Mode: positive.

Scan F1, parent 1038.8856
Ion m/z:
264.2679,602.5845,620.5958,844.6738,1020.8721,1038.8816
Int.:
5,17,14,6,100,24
Composition C62H120NO10+; not identified further. RT = 585 s

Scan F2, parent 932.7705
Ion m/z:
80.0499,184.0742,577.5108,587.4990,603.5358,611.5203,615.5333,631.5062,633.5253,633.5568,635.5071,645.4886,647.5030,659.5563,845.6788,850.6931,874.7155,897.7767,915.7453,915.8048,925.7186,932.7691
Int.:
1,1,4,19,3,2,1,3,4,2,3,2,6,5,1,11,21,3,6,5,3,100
Tentative composition C60H102NO6+. RT = 605 s

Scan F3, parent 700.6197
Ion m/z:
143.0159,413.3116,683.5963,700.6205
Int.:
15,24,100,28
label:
C6H7O2S+,-,C42H83O4S+ loss of NH3,precursor
[M+NH4]+ of C42H82O4S; a weak lead is octadecyl 3-(3-octadecoxy-3-oxopropyl)sulfanylpropanoate, CCCCCCCCCCCCCCCCCCOC(=O)CCSCCC(=O)OCCCCCCCCCCCCCCCCCC or something close to it. RT = 601 s.
Structure candidates for C42H82O4S [M+NH4]+, most likely first: octadecyl 3-(3-octadecoxy-3-oxopropyl)sulfanylpropanoate, CCCCCCCCCCCCCCCCCCOC(=O)CCSCCC(=O)OCCCCCCCCCCCCCCCCCC (0.52); CC(C)CCCCCCCCCCCCCCCOC(=O)CCSCCC(=O)OCCCCCCCCCCCCCCCC(C)C (0.11); something else (0.37)

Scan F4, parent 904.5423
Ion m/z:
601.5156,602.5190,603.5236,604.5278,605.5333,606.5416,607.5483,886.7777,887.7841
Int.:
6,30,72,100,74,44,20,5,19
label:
C39H69O4+,-,-,-,C35H73O7+,C38H72NO4+,-,-,-
Tentative composition C42H82NO19+. This spectrum alone may not be enough to confirm it. RT = 632 s

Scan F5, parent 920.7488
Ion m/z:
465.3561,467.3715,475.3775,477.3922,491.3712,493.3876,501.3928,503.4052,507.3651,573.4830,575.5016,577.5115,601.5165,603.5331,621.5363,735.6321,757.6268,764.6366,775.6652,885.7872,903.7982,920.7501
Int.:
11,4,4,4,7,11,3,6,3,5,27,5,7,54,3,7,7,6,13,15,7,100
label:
C28H49O5+,C28H51O5+,C30H51O4+,C30H53O4+,C30H51O5+,C30H53O5+,C32H53O4+,-,C30H51O6+,-,C37H67O4+,-,C39H69O4+,C39H71O4+,-,C42H87O9+,-,C46H86NO7+,C45H91O9+,-,-,precursor
Tentative composition C55H102NO9+. This spectrum alone may not be enough to confirm it. RT = 583 s

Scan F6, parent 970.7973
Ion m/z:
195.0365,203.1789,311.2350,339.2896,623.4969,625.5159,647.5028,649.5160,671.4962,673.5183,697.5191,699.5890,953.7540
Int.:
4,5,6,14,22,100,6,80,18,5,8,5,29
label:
-,C15H23+,-,C21H39O3+,C39H68NaO4+,C39H70NaO4+,-,-,-,-,-,-,-
Tentative composition C58H109NNaO8+. This ion alone may not settle the call. RT = 605 s

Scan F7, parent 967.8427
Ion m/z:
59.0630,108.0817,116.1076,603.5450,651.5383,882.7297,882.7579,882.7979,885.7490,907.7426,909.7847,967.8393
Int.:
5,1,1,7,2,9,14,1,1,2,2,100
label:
-,C7H10N+,C6H14NO+,C38H71N2O3+,C43H71O4+,-,C56H100NO6+ loss of C5H11N,-,-,-,C59H105O6+ loss of C2H6N2,precursor
Tentative composition C61H111N2O6+. This ion alone may not settle the call. RT = 636 s

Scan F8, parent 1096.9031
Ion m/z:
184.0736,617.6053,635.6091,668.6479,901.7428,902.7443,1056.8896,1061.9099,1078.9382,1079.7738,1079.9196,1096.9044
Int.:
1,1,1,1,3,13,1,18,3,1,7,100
Composition C66H123NNaO9+; not identified further. This ion alone may not settle the call. RT = 598 s

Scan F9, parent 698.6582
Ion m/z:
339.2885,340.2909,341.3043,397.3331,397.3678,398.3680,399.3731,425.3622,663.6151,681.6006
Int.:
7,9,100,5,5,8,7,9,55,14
Ranked ion formulas (unconfirmed): C43H88NO5+ (52% of fragment height). RT = 563 s

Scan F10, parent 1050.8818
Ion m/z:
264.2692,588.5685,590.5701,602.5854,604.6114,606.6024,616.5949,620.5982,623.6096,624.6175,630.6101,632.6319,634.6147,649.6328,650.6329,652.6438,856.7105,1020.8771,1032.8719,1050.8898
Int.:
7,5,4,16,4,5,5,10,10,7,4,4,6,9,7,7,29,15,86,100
Tentative composition C63H120NO10+. This scan alone may not settle the call. RT = 585 s

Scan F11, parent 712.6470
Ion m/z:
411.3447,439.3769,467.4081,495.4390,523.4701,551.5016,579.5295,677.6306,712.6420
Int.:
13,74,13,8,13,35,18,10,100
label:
C25H47O4+,C27H51O4+,C29H55O4+,C31H59O4+,C33H63O4+,C35H67O4+,-,-,precursor
Tentative composition C43H86NO6+. RT = 573 s

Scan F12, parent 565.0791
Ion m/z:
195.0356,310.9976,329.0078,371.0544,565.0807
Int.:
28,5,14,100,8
Ranked ion formulas (unconfirmed): C27H22N2O8PS+ (100% of fragment height). RT = 583 s

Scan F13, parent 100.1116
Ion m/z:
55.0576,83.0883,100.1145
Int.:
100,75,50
Tentative composition C6H14N+. This spectrum alone may not be enough to confirm it. RT = 545 s

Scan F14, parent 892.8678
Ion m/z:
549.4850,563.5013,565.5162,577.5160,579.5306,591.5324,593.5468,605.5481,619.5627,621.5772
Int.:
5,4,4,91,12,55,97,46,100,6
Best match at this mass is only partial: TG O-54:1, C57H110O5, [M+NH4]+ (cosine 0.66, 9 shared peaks). RT = 658 s

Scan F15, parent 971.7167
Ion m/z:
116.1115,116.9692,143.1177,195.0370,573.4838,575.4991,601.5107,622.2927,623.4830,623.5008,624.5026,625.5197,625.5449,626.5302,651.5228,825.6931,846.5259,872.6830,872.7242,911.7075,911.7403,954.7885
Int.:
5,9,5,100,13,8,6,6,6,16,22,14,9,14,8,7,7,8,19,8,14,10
Tentative composition C57H100N2O8P+. RT = 610 s

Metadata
Sample origin: Mus musculus
Study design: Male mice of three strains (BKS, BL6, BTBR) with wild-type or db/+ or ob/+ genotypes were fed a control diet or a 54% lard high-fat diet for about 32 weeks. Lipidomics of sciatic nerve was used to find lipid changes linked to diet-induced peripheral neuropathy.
Material: sciatic nerve
Treatment: control diet
Time: 36 weeks of age
Strain: BL6 (C57BL/6J)
Method: QTOF positive mode
Genotype: db/+ heterozygote
Dataset: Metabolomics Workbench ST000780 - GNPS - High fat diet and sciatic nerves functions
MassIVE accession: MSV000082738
